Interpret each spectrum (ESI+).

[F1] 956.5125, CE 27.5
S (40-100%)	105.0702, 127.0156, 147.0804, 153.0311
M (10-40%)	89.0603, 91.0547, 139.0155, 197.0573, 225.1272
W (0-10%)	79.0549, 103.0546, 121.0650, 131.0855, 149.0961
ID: Small ions: 149.0961 C10H13O+, 131.0855 C10H11+, 121.0650 C8H9O+, 105.0702 C8H9+, 103.0546 C8H7+, 91.0547 C7H7+, 89.0603 C4H9O2+, 79.0549 C6H7+.

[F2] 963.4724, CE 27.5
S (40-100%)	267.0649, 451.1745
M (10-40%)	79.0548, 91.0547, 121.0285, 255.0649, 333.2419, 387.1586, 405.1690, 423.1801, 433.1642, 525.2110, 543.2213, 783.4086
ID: Mass differences fit C6H12O6 to 783.4086. Small ions: 91.0547 C7H7+, 79.0548 C6H7+.

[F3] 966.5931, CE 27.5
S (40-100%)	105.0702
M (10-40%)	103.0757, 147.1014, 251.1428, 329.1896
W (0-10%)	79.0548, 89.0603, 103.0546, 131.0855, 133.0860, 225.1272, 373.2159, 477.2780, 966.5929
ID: Small ions: 147.1014 C7H15O3+, 131.0855 C10H11+, 105.0702 C8H9+, 103.0757 C5H11O2+, 103.0546 C8H7+, 89.0603 C4H9O2+, 79.0548 C6H7+.

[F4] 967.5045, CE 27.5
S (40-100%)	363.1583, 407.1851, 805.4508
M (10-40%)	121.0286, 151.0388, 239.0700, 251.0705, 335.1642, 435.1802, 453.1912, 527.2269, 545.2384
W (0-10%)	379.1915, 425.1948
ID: Mass differences fit C6H10O5 to 805.4508.

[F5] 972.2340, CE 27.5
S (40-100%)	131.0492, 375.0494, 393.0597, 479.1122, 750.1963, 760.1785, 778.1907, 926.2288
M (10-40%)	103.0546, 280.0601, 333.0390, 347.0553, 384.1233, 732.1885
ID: Mass differences fit CH2O2 to 926.2288. Small ions: 103.0546 C8H7+.

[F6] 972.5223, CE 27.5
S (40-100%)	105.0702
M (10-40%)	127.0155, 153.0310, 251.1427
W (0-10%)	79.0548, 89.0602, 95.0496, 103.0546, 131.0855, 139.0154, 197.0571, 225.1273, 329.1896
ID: Small ions: 131.0855 C10H11+, 105.0702 C8H9+, 103.0546 C8H7+, 79.0548 C6H7+.

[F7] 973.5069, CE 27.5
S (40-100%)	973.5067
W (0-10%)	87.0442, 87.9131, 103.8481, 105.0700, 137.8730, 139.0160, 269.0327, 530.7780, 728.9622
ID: Small ions: 105.0700 C8H9+, 87.0442 C4H7O2+.

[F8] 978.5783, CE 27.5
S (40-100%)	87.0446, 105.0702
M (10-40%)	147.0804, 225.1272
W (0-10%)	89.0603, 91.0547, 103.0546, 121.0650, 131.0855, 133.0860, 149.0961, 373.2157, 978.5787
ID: Small ions: 131.0855 C10H11+, 121.0650 C8H9O+, 105.0702 C8H9+, 91.0547 C7H7+, 89.0603 C4H9O2+, 87.0446 C4H7O2+.

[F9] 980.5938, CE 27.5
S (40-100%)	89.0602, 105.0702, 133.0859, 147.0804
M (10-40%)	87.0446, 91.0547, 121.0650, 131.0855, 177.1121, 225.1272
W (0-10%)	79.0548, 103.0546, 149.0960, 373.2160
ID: Small ions: 149.0960 C10H13O+, 133.0859 C6H13O3+, 131.0855 C10H11+, 121.0650 C8H9O+, 105.0702 C8H9+, 103.0546 C8H7+, 91.0547 C7H7+, 89.0602 C4H9O2+, 87.0446 C4H7O2+, 79.0548 C6H7+. Possible markers: 133.0859 (polyethylene glycol unit), 89.0602 (polyethylene glycol unit).

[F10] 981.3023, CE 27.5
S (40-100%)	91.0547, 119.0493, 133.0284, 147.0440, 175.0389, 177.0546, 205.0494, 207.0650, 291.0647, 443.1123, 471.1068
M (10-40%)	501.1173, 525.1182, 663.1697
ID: Likely formula C48H52O22 ([M+H]+, ion C48H53O22+). Confidence 0.79.
Assigned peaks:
91.0547: C7H7+
119.0493: C8H7O+
133.0284: C8H5O2+
147.0440: C9H7O2+
175.0389: C10H7O3+
177.0546: C10H9O3+
205.0494: C11H9O4+
207.0650: C11H11O4+
291.0647: C18H11O4+
443.1123: C26H19O7+
471.1068: C27H19O8+
501.1173: C28H21O9+
663.1697: C34H31O14+

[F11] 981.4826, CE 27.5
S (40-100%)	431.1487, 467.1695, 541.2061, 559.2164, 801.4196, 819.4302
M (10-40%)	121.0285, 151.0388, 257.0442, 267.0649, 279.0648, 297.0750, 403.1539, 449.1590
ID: Mass differences fit C6H10O5 to 819.4302, C6H12O6 to 801.4196.

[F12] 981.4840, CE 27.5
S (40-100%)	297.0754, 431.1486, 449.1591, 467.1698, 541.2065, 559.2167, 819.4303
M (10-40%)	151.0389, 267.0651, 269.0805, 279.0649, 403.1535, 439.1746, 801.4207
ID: Mass differences fit C6H10O5 to 819.4303, C6H12O6 to 801.4207.

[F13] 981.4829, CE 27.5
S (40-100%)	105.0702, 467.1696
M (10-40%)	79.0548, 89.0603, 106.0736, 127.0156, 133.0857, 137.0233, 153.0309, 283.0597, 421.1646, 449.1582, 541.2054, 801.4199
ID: Mass differences fit C6H12O6 to 801.4199. Small ions: 133.0857 C6H13O3+, 105.0702 C8H9+, 89.0603 C4H9O2+, 79.0548 C6H7+. Possible markers: 89.0603 (polyethylene glycol unit).

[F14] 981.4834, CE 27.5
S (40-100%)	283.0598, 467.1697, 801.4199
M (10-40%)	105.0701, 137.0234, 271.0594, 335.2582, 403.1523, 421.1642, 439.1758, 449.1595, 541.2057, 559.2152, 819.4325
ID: Mass differences fit C6H10O5 to 819.4325, C6H12O6 to 801.4199. Small ions: 105.0701 C8H9+.

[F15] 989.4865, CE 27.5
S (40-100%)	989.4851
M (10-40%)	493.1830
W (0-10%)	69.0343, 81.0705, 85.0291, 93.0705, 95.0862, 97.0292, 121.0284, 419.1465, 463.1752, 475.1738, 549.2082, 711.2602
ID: Small ions: 95.0862 C7H11+, 93.0705 C7H9+, 81.0705 C6H9+.

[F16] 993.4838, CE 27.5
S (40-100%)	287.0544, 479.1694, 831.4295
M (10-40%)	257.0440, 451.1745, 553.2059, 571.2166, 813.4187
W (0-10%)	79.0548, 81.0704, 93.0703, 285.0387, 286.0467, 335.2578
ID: Mass differences fit C6H10O5 to 831.4295. Small ions: 93.0703 C7H9+, 79.0548 C6H7+.

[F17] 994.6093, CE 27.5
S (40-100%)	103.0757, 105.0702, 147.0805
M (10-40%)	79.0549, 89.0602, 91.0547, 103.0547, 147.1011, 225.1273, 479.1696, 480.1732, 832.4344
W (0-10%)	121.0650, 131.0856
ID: Small ions: 131.0856 C10H11+, 121.0650 C8H9O+, 105.0702 C8H9+, 103.0757 C5H11O2+, 103.0547 C8H7+, 91.0547 C7H7+, 89.0602 C4H9O2+, 79.0549 C6H7+. Possible markers: 91.0547 (benzyl or tropylium).

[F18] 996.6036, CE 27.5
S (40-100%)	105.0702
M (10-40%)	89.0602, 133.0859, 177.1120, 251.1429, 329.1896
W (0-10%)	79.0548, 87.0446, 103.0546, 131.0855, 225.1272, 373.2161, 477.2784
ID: Small ions: 133.0859 C6H13O3+, 131.0855 C10H11+, 105.0702 C8H9+, 103.0546 C8H7+, 89.0602 C4H9O2+, 87.0446 C4H7O2+, 79.0548 C6H7+. Possible markers: 133.0859 (polyethylene glycol unit), 89.0602 (polyethylene glycol unit).

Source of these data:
Study organism: Scutellaria barbata
Acquired on: Q Exactive
Data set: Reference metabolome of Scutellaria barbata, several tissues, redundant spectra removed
